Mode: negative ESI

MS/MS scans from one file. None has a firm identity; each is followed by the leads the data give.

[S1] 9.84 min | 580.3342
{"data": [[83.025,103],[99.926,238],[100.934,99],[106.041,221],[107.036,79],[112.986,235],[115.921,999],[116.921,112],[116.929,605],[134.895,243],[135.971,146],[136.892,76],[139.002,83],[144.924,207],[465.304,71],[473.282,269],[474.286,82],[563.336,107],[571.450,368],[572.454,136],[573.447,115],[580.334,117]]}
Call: The ion is C28H52O10P-. What was isolated is the M+1 isotope of that ion.

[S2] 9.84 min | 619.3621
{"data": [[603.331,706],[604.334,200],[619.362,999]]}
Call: Tentatively the lipid PA 28:2;O2 (C31H57O10P, [M-H]-). A better scan would help confirm this.

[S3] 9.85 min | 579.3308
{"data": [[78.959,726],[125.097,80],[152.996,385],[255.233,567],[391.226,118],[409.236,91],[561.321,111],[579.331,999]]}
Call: Probably PA 25:1;O2, C28H53O10P, as [M-H]-.
